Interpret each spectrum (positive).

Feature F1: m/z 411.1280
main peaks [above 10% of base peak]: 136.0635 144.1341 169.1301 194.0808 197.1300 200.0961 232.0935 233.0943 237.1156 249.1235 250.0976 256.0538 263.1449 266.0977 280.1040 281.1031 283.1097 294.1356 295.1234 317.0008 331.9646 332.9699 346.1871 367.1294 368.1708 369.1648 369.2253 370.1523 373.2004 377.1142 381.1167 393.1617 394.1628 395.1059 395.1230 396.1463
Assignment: Precursor loses CH2O to 381.1167. RT = 150 s

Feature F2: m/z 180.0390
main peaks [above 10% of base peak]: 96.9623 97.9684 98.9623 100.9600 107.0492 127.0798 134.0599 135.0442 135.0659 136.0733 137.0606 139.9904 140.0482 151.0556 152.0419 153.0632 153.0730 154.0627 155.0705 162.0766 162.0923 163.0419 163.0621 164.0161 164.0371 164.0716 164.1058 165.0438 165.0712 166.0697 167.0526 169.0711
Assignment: No annotation. RT = 155 s

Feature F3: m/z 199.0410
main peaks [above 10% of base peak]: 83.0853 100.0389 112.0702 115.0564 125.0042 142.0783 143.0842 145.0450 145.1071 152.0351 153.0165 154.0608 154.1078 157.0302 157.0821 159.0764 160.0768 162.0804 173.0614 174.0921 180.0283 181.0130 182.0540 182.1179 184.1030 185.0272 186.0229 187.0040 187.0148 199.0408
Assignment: Precursor loses C2H2O to 157.0302. By mass alone: 154.0608 C6H8N3O2+. RT = 155 s

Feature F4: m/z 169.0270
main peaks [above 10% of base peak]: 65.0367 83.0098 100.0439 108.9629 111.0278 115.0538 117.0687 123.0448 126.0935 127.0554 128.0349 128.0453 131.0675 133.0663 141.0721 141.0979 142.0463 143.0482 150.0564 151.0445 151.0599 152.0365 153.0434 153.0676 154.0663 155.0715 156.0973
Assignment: Unknown. RT = 155 s

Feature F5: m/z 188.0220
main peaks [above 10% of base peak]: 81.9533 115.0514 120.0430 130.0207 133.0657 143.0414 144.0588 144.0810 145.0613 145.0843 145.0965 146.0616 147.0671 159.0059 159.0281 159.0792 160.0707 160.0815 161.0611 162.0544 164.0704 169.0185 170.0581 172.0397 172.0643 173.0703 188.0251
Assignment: Unknown. RT = 155 s

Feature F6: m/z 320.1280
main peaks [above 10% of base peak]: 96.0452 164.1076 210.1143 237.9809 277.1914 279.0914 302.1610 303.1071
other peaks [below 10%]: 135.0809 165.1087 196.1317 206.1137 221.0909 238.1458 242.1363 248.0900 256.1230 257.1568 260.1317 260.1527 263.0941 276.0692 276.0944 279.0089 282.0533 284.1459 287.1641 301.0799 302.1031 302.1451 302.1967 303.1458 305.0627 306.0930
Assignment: By mass alone: 164.1076 C10H14NO+, 135.0809 C9H11O+, 96.0452 C5H6NO+. RT = 147 s

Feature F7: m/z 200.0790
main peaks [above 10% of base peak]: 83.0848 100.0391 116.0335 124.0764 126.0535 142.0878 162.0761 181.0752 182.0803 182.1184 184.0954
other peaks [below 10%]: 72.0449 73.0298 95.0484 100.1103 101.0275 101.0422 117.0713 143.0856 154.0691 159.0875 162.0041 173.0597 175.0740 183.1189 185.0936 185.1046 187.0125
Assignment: By mass alone: 124.0764 C7H10NO+, 72.0449 C3H6NO+. RT = 152 s

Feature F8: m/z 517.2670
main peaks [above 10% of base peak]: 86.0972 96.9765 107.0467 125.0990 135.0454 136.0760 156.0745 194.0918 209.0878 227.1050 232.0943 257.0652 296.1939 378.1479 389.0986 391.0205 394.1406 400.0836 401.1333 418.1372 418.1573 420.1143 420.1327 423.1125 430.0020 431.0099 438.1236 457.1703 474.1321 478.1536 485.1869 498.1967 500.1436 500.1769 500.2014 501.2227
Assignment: By mass alone: 136.0760 C8H10NO+, 86.0972 C5H12N+. Often a marker: 136.0760 (tyrosine immonium), 86.0972 (leucine or isoleucine immonium); isomers are possible. RT = 145 s

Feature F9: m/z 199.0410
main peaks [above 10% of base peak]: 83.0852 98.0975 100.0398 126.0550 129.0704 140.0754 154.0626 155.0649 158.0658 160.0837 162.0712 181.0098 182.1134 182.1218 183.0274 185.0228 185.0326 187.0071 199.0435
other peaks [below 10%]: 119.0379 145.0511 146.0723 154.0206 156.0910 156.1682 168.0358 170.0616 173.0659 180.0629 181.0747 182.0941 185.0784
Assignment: Unassigned. RT = 154 s

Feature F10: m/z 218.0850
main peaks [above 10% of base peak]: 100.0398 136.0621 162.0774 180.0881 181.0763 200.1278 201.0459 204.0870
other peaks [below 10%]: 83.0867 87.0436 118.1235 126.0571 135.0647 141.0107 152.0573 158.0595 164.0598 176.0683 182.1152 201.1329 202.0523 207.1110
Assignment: By mass alone: 100.0398 C4H6NO2+. RT = 152 s

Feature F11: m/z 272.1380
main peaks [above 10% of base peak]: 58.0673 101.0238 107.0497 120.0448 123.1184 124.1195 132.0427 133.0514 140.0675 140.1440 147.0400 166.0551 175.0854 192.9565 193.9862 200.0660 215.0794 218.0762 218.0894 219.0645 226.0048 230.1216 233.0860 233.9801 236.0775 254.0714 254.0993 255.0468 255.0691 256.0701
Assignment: By mass alone: 140.1440 C9H18N+, 107.0497 C7H7O+. RT = 148 s

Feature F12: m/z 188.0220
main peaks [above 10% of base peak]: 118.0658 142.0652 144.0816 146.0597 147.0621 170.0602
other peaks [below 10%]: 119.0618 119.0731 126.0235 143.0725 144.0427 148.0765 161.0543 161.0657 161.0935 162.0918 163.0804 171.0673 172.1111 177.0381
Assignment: Unknown. RT = 153 s

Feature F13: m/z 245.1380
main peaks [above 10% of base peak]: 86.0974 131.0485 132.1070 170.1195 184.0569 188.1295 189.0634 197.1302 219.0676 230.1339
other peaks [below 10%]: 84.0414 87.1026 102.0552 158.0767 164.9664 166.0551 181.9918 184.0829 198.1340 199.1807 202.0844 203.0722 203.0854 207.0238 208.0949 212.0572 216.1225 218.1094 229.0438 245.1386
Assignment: By mass alone: 86.0974 C5H12N+. Often a marker: 86.0974 (leucine or isoleucine immonium); isomers are possible. RT = 148 s

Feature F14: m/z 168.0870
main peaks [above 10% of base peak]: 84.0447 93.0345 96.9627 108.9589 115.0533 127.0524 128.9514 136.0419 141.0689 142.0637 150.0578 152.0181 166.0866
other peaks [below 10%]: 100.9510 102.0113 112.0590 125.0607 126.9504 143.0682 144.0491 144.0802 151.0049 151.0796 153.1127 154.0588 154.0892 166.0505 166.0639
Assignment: Unknown. RT = 145 s

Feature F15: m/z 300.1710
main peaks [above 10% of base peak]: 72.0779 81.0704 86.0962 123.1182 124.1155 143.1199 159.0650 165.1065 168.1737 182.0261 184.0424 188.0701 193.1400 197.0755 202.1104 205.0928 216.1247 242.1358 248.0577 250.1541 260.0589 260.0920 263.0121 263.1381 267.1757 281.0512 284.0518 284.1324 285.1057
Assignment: By mass alone: 86.0962 C5H12N+, 81.0704 C6H9+. Often a marker: 86.0962 (leucine or isoleucine immonium); isomers are possible. RT = 149 s

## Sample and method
Organism or sample type: Lecanicillium psalliotae
Mass spectrometer: Xevo TQ MS
Study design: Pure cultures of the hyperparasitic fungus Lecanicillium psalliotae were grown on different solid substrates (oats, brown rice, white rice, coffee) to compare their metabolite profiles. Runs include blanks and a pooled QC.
This injection: medium: oats; strain: H35
Study: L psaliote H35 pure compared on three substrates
Tags: Hyperparasite fungi
